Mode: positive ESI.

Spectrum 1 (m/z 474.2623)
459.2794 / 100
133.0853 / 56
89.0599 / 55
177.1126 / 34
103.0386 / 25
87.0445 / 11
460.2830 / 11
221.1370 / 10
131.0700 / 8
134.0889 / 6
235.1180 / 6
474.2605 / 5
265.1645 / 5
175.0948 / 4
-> By mass alone: 103.0386 C4H7O3+, 89.0599 C4H9O2+, 87.0445 C4H7O2+. Possible markers: 89.0599 (polyethylene glycol unit). It comes off at 165 s.

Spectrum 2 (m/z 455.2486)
133.0859 / 100
89.0595 / 85 [C4H9O2+]
177.1120 / 54 [C8H17O4+]
221.1396 / 14
415.2530 / 7
87.0455 / 6
131.0699 / 5 [C6H11O3+]
309.1895 / 4 [C14H29O7+]
327.1981 / 4
371.2183 / 4
283.1721 / 4
265.1633 / 4
-> Ion formula probably C20H39O11+. This scan alone may not settle the call. (p = 0.89). It comes off at 163 s.

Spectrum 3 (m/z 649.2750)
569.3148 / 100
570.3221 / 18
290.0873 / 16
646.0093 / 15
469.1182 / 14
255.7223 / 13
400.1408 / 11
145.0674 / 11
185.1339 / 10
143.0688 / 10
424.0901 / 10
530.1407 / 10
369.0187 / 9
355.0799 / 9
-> Losses from the precursor: SO3 to 569.3148. It comes off at 161 s.

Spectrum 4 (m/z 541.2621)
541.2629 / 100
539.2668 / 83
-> The ion is C22H46KO12+. This ion alone may not settle the call. It comes off at 168 s.

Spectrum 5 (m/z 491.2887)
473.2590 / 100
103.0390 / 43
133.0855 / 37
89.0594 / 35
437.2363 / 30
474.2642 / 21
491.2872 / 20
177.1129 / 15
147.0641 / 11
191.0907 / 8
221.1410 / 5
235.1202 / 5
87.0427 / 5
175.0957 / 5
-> Ion formula probably C28H44O5P+. This spectrum alone may not be enough to confirm it. It comes off at 164 s.

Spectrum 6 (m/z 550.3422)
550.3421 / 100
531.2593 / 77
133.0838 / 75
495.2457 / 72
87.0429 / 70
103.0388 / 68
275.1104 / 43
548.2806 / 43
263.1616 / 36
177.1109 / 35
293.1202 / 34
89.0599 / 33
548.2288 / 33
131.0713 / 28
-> The ion is C23H52NO13+. This scan alone may not settle the call. It comes off at 171 s.

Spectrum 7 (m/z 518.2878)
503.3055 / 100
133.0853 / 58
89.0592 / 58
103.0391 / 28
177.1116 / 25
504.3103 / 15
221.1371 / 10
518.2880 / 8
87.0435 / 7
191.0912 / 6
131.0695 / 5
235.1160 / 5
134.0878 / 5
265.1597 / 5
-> By mass alone: 103.0391 C4H7O3+, 89.0592 C4H9O2+, 87.0435 C4H7O2+. Possible markers: 89.0592 (polyethylene glycol unit). It comes off at 170 s.

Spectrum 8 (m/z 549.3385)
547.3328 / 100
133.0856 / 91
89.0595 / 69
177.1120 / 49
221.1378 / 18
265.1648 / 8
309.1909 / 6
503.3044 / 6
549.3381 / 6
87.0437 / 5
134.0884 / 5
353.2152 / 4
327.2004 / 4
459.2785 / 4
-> By mass alone: 89.0595 C4H9O2+, 87.0437 C4H7O2+. Possible markers: 89.0595 (polyethylene glycol unit). It comes off at 173 s.

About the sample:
Organism: Homo sapiens
Acquired on: maXis impact HD
Sample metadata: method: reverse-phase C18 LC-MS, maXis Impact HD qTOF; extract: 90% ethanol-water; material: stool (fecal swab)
Project: American Gut Phase 1 - Metabolomics
